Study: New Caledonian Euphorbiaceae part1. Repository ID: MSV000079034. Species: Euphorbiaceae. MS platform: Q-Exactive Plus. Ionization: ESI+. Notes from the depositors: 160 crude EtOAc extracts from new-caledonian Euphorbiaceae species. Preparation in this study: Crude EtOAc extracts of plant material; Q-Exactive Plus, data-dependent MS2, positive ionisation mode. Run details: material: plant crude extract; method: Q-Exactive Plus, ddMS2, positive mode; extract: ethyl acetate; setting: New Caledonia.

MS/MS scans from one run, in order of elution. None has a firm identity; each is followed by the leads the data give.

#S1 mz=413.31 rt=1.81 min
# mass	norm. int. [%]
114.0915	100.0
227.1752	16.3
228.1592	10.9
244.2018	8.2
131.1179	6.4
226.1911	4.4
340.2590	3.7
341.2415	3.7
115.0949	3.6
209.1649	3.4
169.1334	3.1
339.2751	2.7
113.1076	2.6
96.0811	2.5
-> By mass alone: 131.1179 C6H15N2O+, 114.0915 C6H12NO+.

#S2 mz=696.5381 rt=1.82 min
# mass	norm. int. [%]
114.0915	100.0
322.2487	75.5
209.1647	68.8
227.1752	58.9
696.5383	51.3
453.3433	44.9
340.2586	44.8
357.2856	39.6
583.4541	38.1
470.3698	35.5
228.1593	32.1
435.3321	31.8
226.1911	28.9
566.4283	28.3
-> By mass alone: 114.0915 C6H12NO+.

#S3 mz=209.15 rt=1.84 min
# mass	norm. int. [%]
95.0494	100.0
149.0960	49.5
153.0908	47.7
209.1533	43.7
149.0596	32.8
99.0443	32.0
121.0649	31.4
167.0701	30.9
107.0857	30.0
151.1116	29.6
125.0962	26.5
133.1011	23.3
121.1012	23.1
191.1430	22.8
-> Not annotated.

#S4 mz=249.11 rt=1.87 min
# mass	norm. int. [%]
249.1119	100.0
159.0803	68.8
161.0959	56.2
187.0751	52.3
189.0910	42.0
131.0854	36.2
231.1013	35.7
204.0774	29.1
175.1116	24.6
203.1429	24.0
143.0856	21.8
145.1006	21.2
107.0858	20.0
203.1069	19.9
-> By mass alone: 107.0858 C8H11+.

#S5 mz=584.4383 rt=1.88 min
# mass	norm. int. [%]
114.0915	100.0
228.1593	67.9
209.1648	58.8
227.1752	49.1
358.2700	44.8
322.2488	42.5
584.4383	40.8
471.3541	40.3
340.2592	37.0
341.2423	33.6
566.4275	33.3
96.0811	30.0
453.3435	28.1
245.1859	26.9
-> By mass alone: 114.0915 C6H12NO+, 96.0811 C6H10N+.

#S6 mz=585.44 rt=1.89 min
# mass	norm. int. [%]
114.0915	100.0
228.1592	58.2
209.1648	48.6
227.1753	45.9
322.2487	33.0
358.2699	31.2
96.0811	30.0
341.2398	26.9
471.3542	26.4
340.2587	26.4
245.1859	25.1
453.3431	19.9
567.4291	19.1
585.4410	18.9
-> [M+H]+ of C30H57N5O6; best candidate, uncertain: NCCCCCC(=O)NCCCCCC(=O)NCCCCCC(=O)NCCCCCC(=O)NCCCCCC(=O)O. What was isolated is the M+1 isotope of that ion. Confidence 0.59.

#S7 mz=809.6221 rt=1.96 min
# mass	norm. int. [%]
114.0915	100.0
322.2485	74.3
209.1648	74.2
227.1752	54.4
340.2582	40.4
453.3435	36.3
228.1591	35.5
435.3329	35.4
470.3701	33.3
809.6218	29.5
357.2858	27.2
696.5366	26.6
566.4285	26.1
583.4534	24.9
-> By mass alone: 114.0915 C6H12NO+.

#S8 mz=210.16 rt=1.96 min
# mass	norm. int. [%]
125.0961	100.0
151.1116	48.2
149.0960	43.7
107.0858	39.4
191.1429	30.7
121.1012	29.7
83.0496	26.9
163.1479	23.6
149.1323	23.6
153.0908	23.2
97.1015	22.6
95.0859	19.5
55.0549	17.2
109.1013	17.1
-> By mass alone: 163.1479 C12H19+, 151.1116 C10H15O+, 149.1323 C11H17+, 149.0960 C10H13O+, 125.0961 C8H13O+, 109.1013 C8H13+, 107.0858 C8H11+, 97.1015 C7H13+, 95.0859 C7H11+, 83.0496 C5H7O+.

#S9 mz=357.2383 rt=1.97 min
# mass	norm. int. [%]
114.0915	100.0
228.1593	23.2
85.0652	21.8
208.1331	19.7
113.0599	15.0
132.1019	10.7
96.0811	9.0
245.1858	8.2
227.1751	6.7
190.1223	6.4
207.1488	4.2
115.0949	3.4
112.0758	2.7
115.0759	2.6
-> By mass alone: 132.1019 C6H14NO2+, 114.0915 C6H12NO+, 113.0599 C6H9O2+, 96.0811 C6H10N+, 85.0652 C5H9O+.

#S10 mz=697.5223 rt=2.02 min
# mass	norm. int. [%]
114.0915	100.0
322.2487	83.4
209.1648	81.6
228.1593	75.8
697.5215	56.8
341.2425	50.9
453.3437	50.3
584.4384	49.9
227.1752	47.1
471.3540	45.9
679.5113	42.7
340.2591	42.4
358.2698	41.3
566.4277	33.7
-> By mass alone: 114.0915 C6H12NO+.

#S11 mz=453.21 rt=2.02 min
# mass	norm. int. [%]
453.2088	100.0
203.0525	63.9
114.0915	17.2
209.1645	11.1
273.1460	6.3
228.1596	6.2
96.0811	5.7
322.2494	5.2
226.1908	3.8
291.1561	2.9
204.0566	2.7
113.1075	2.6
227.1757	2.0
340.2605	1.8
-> By mass alone: 114.0915 C6H12NO+, 96.0811 C6H10N+.

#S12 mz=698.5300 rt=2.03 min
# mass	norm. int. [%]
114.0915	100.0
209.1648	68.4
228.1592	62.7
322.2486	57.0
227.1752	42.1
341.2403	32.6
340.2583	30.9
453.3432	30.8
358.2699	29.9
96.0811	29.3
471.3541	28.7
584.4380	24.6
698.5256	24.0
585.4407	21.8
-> By mass alone: 114.0915 C6H12NO+, 96.0811 C6H10N+.

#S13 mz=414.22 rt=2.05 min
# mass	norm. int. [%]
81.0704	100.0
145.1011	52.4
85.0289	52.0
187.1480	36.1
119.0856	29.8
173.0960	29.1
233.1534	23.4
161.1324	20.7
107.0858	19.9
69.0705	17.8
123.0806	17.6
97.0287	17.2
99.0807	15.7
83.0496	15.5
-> Likely formula C21H32O8 ([M+H]+, ion C21H33O8+). What was isolated is the M+1 isotope of that ion. Confidence 0.73.

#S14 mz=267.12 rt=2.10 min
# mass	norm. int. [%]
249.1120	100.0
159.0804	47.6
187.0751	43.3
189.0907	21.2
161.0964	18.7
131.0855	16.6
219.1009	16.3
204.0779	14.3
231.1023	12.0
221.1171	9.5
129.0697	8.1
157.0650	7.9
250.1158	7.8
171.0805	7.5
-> By mass alone: 131.0855 C10H11+, 129.0697 C10H9+.

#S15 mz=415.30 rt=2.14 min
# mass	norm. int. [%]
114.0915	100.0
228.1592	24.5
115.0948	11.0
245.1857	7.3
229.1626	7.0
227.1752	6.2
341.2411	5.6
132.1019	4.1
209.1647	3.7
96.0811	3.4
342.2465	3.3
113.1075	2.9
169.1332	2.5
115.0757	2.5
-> Likely formula C21H39N3O5 ([M+H]+, ion C21H40N3O5+). What was isolated is the M+1 isotope of that ion. Confidence 0.75.

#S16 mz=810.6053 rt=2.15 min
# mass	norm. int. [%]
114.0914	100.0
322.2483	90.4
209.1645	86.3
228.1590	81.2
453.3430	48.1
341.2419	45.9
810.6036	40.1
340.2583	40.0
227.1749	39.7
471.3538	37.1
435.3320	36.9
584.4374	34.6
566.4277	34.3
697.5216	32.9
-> By mass alone: 114.0914 C6H12NO+.

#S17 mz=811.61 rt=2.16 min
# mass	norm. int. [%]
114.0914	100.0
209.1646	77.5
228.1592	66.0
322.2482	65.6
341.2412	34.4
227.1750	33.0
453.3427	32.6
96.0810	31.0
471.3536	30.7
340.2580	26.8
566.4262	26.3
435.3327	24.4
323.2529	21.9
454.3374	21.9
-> Likely formula C42H79N7O8 ([M+H]+, ion C42H80N7O8+). What was isolated is the M+1 isotope of that ion. Confidence 0.70.

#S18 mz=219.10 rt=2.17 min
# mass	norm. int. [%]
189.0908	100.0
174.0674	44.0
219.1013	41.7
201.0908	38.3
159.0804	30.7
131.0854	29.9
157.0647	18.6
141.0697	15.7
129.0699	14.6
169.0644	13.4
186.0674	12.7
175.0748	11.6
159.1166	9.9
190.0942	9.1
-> By mass alone: 159.1166 C12H15+, 141.0697 C11H9+, 131.0854 C10H11+, 129.0699 C10H9+.

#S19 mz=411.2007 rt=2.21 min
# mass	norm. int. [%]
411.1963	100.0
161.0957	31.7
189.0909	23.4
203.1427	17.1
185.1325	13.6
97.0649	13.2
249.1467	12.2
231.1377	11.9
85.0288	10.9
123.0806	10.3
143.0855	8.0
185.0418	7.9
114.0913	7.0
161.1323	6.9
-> By mass alone: 161.1323 C12H17+, 161.0957 C11H13O+, 143.0855 C11H11+, 123.0806 C8H11O+, 114.0913 C6H12NO+, 97.0649 C6H9O+, 85.0288 C4H5O2+.

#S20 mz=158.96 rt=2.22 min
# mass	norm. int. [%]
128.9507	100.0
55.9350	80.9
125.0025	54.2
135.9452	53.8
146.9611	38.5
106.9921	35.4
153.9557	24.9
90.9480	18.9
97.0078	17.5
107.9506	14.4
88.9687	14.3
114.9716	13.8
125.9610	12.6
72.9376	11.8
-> Reads as inorganic or metal-containing ion. Confidence 0.80.

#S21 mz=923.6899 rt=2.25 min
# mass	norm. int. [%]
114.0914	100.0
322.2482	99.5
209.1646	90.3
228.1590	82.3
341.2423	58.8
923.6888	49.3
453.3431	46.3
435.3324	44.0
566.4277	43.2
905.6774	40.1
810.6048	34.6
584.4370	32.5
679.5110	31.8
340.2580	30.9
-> By mass alone: 114.0914 C6H12NO+.

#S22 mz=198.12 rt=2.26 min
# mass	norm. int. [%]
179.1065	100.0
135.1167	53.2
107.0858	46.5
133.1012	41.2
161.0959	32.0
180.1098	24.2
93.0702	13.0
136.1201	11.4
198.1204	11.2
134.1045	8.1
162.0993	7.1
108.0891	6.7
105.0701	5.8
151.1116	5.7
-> Likely Loliolide, CC1(C)CC(O)CC2(C)OC(=O)C=C12 (C11H16O3, [M+H]+). What was isolated is the M+1 isotope of that ion. Confidence 0.79.

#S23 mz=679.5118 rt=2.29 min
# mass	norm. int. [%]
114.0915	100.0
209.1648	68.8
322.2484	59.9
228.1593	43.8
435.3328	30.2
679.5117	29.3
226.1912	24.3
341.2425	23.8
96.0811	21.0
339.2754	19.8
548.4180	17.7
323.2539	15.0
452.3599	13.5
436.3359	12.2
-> By mass alone: 114.0915 C6H12NO+, 96.0811 C6H10N+.

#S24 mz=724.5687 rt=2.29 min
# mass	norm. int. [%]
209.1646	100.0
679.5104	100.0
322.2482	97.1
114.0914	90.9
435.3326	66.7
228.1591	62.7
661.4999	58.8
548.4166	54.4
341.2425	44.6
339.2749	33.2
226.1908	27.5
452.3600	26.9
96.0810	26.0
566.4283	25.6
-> By mass alone: 114.0914 C6H12NO+, 96.0810 C6H10N+.

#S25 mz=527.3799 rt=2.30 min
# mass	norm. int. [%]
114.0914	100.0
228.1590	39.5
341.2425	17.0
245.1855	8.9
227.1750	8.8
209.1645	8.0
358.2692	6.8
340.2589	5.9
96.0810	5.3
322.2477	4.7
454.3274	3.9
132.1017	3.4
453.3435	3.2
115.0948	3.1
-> By mass alone: 114.0914 C6H12NO+, 96.0810 C6H10N+.

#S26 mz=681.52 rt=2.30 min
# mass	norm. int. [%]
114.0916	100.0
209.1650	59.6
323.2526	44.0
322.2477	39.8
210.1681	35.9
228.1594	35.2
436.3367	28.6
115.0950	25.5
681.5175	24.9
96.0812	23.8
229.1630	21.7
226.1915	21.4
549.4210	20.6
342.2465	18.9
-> By mass alone: 114.0916 C6H12NO+, 96.0812 C6H10N+.

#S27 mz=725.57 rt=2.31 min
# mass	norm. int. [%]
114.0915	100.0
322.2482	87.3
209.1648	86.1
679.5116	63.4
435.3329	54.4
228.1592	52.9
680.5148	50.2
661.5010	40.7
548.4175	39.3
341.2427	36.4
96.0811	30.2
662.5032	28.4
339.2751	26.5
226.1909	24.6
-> By mass alone: 114.0915 C6H12NO+, 96.0811 C6H10N+.

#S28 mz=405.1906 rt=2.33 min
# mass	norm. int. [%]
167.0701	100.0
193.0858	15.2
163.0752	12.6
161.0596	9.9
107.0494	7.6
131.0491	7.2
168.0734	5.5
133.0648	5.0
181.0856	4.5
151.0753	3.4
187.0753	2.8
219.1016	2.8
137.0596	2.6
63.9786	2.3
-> By mass alone: 107.0494 C7H7O+. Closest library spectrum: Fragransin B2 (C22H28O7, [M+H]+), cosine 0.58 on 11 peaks; too weak to name it.

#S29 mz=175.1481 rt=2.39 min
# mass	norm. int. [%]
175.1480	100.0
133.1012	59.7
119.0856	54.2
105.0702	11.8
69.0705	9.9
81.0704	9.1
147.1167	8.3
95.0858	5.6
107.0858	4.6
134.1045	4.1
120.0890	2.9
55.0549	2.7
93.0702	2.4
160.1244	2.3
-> By mass alone: 147.1167 C11H15+, 133.1012 C10H13+, 119.0856 C9H11+, 107.0858 C8H11+, 105.0702 C8H9+, 95.0858 C7H11+, 81.0704 C6H9+.
